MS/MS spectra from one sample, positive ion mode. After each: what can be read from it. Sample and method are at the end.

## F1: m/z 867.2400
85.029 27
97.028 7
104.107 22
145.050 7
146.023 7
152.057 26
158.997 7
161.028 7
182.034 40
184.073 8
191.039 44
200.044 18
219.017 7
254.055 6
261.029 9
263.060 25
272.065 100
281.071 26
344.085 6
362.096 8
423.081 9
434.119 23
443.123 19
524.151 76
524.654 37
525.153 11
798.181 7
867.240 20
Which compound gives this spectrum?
By mass alone: 104.107 C5H14NO+, 97.028 C5H5O2+, 85.029 C4H5O2+. Possible markers: 104.107 (choline). Retention time: 0.3 min.

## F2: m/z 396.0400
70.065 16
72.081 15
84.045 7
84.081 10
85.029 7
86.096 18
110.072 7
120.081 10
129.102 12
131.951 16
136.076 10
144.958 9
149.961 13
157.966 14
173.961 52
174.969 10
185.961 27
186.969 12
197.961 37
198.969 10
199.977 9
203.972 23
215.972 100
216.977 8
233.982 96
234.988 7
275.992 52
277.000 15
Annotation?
Likely inorganic or metal-containing ion. Retention time: 0.4 min.

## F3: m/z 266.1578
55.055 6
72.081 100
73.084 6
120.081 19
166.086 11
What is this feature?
[M+H]+ of C14H20N2O3; probably Valylphenylalanine, CC(C)C(N)C(=O)NC(Cc1ccccc1)C(=O)O or a near isomer. Class: Carboxylic acids and derivatives. What was isolated is the M+1 isotope of that ion. Retention time: 1.3 min.

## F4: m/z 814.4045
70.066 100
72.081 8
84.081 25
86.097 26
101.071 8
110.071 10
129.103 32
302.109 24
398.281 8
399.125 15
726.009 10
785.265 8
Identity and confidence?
By mass alone: 129.103 C6H13N2O+, 110.071 C5H8N3+, 101.071 C4H9N2O+, 86.097 C5H12N+, 84.081 C5H10N+, 72.081 C4H10N+, 70.066 C4H8N+. Possible markers: 86.097 (leucine or isoleucine immonium), 84.081 (lysine or pipecolate immonium), 70.066 (proline immonium). Retention time: 2.8 min.

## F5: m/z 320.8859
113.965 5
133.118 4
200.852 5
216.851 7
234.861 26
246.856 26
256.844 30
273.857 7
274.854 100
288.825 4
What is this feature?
Likely inorganic or metal-containing ion. Retention time: 11.9 min.

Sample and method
Organism or sample type: Mus musculus
Instrument: Q Exactive
Material: stomach
Method: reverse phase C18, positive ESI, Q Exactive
Extract: methanol-water (1:1)
Dataset: ABX 3D Mouse Plates 1-16
Tags: 3DMouse
MassIVE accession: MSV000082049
